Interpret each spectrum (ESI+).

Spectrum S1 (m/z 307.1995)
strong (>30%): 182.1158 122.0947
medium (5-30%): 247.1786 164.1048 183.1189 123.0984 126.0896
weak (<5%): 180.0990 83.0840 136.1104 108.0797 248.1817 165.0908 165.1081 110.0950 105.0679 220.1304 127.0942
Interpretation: Tentative composition C17H27N2O3+. It comes off at 291 s.
Peak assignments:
  247.1786: C15H23N2O+ loss of C2H4O2
  182.1158: C10H16NO2+
  180.0990: C10H14NO2+
  164.1048: C10H14NO+
  126.0896: C7H12NO+
  122.0947: C8H12N+

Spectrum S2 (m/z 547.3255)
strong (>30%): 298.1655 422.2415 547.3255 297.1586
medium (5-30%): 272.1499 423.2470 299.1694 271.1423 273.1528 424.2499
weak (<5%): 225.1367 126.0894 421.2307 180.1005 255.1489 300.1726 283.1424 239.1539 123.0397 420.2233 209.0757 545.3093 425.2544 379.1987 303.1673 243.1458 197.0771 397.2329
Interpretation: Likely formula C32H42N4O4 ([M+H]+, ion C32H43N4O4+). This scan alone may not settle the call. It comes off at 294 s.
Peak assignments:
  547.3255: C32H43N4O4+ precursor
  298.1655: C18H22N2O2+•
  272.1499: C16H20N2O2+•
  271.1423: C16H19N2O2+
  225.1367: C15H17N2+

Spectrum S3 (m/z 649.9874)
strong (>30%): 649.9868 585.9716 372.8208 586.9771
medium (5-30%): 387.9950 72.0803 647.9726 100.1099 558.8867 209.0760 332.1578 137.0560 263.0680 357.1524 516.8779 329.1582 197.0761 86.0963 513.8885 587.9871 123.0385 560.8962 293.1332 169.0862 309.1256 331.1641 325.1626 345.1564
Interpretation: By mass alone: 100.1099 C6H14N+, 86.0963 C5H12N+, 72.0803 C4H10N+. It comes off at 295 s.

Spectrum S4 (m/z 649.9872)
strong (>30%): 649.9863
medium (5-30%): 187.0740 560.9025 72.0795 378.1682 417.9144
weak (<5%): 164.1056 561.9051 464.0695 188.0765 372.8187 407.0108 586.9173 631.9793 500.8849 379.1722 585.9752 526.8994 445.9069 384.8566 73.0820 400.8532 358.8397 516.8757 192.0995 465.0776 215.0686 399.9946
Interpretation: By mass alone: 72.0795 C4H10N+. Ranked ion formulas (unconfirmed): C21H18BrFN3O15+ (score 0.15, explains 80%). It comes off at 297 s.

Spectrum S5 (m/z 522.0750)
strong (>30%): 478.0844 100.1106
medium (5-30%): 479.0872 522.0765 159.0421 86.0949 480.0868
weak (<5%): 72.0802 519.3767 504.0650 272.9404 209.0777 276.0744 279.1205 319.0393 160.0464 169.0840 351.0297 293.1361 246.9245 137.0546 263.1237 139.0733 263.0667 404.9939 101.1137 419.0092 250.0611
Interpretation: Mass differences fit CO2 to 478.0844. By mass alone: 100.1106 C6H14N+, 86.0949 C5H12N+. It comes off at 300 s.

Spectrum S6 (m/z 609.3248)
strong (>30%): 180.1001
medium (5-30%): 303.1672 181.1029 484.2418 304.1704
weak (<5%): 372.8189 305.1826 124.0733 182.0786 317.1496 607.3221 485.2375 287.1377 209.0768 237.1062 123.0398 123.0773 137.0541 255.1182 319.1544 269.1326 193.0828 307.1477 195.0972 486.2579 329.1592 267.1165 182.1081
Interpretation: Likely formula C33H44N4O7 ([M+H]+, ion C33H45N4O7+). It comes off at 303 s.
Chance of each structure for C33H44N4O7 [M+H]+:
  CCC1=C(C)C(Cc2[nH]c(Cc3[nH]c(CC4NC(=O)C(C)=C4CCO)c(C)c3CCC(=O)O)c(CCC(=O)O)c2C)NC1=O: 0.30
  CC=C1C(=O)NC(Cc2[nH]c(Cc3[nH]c(=CC4NC(=O)C(C)C4CC)c(=CO)c3CCC(=O)O)c(CCC(=O)O)c2C)C1C: 0.04
  CCC1C(=O)NC(Cc2[nH]c(Cc3[nH]c(C=C4NC(=O)C(C)C4CC)c(C)c3CCC(=O)O)c(CCC(=O)O)c2C)C1=CO: 0.04
  other: 0.62
Peak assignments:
  305.1826: C17H25N2O3+
  303.1672: C17H23N2O3+
  180.1001: C10H14NO2+

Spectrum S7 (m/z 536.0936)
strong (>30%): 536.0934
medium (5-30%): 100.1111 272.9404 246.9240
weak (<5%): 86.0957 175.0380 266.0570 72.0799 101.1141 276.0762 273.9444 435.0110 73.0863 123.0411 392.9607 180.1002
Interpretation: By mass alone: 100.1111 C6H14N+, 86.0957 C5H12N+, 72.0799 C4H10N+. Possible markers: 86.0957 (leucine or isoleucine immonium). It comes off at 310 s.

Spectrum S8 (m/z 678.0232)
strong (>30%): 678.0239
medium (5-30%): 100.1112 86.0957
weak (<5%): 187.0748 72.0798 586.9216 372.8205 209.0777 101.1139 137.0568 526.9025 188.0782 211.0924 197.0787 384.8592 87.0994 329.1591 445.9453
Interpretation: By mass alone: 100.1112 C6H14N+, 86.0957 C5H12N+, 72.0798 C4H10N+. Possible markers: 86.0957 (leucine or isoleucine immonium). It comes off at 314 s.

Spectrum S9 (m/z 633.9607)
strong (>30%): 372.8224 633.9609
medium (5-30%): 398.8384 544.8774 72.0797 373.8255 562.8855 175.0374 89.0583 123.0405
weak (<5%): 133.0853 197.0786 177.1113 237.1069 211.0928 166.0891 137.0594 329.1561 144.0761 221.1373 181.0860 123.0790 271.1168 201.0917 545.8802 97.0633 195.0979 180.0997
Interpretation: By mass alone: 89.0583 C4H9O2+, 72.0797 C4H10N+. It comes off at 314 s.

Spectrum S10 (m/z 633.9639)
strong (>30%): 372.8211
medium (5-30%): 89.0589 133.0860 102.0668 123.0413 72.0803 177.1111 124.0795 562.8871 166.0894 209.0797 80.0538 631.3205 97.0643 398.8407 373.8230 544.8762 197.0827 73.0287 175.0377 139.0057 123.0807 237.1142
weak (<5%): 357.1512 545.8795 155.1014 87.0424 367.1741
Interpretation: By mass alone: 97.0643 C6H9O+, 89.0589 C4H9O2+, 73.0287 C3H5O2+, 72.0803 C4H10N+. Possible markers: 89.0589 (polyethylene glycol unit). It comes off at 315 s.

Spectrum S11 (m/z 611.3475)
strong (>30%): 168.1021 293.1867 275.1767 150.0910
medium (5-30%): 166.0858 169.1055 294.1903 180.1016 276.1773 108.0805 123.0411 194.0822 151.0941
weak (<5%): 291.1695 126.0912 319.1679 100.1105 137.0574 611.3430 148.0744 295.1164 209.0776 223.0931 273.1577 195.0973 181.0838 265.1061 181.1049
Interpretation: Tentative composition C33H47N4O7+. It comes off at 317 s.
Peak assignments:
  611.3430: C33H47N4O7+ precursor
  319.1679: C22H23O2+
  293.1867: C21H25O+
  275.1767: C21H23+
  166.0858: C9H12NO2+
  150.0910: C9H12NO+
  126.0912: C7H12NO+
  108.0805: C7H10N+
  100.1105: C6H14N+

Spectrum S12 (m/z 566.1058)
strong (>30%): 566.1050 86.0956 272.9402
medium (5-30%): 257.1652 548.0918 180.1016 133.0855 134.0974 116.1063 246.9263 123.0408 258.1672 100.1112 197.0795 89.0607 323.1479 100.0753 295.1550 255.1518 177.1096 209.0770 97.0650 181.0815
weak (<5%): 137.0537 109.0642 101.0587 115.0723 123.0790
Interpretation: Mass differences fit H2O to 548.0918. By mass alone: 116.1063 C6H14NO+, 109.0642 C7H9O+, 100.1112 C6H14N+, 100.0753 C5H10NO+, 97.0650 C6H9O+, 86.0956 C5H12N+. Possible markers: 86.0956 (leucine or isoleucine immonium). It comes off at 322 s.

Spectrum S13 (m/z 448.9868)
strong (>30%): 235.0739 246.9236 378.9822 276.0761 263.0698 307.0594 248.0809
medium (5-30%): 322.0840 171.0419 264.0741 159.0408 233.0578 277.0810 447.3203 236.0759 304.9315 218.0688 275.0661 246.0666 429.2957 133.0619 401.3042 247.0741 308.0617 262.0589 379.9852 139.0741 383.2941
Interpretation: Not annotated. It comes off at 326 s.

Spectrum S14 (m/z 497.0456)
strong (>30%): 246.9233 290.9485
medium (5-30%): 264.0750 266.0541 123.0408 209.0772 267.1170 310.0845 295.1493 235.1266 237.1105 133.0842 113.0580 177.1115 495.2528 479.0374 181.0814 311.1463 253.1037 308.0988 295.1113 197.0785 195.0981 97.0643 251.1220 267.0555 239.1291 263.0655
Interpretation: By mass alone: 97.0643 C6H9O+. It comes off at 327 s.

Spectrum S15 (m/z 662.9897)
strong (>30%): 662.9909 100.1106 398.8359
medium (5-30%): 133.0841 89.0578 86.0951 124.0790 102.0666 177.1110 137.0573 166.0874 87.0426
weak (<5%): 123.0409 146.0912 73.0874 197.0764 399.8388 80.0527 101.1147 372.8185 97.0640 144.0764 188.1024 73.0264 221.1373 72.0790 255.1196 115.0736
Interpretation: By mass alone: 100.1106 C6H14N+, 89.0578 C4H9O2+, 87.0426 C4H7O2+, 86.0951 C5H12N+, 72.0790 C4H10N+. Possible markers: 89.0578 (polyethylene glycol unit), 86.0951 (leucine or isoleucine immonium). It comes off at 328 s.

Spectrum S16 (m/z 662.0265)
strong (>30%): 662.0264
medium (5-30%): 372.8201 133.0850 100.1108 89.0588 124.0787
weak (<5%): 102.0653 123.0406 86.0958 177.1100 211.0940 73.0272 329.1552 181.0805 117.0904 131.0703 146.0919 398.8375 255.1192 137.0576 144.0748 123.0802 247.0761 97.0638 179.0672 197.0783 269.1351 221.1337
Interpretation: By mass alone: 117.0904 C6H13O2+, 100.1108 C6H14N+, 89.0588 C4H9O2+, 86.0958 C5H12N+, 73.0272 C3H5O2+. Possible markers: 89.0588 (polyethylene glycol unit), 86.0958 (leucine or isoleucine immonium). It comes off at 343 s.

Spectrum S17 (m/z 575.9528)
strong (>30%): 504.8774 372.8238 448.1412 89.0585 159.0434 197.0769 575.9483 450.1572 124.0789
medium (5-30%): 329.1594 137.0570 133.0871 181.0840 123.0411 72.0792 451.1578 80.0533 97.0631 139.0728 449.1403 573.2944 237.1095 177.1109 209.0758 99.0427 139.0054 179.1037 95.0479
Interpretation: By mass alone: 89.0585 C4H9O2+, 72.0792 C4H10N+. Possible markers: 89.0585 (polyethylene glycol unit). It comes off at 343 s.

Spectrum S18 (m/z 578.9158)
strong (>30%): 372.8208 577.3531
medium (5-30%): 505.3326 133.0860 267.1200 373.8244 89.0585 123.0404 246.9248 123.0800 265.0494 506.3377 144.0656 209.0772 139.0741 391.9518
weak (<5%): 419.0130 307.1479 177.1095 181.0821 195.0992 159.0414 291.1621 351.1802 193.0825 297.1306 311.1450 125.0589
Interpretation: By mass alone: 89.0585 C4H9O2+. It comes off at 346 s.

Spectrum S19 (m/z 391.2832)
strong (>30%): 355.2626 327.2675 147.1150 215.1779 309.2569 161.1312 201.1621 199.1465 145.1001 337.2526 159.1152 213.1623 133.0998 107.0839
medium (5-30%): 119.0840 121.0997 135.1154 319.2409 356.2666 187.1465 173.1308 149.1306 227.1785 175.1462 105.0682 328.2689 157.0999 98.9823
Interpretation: Composition C24H39O4+; not identified further. Class: Steroids and steroid derivatives. It comes off at 358 s.
Peak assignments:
  319.2409: C24H31+ loss of H8O4
  227.1785: C17H23+
  215.1779: C16H23+
  213.1623: C16H21+
  201.1621: C15H21+
  199.1465: C15H19+
  187.1465: C14H19+
  175.1462: C13H19+
  173.1308: C13H17+
  161.1312: C12H17+
  159.1152: C12H15+
  157.0999: C12H13+
  149.1306: C11H17+
  147.1150: C11H15+
  145.1001: C11H13+
  135.1154: C10H15+
  133.0998: C10H13+
  121.0997: C9H13+
  119.0840: C9H11+
  107.0839: C8H11+
  105.0682: C8H9+

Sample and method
Source given for the study: Homo sapiens
Acquired on: maXis
Study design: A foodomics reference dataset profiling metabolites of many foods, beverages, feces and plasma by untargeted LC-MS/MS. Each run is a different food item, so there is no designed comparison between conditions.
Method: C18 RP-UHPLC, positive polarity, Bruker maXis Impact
Extract: ethanol
Data set: CIAO C18-LC-MS/MS Positive Polarity
Keywords: fecal, plasma, food
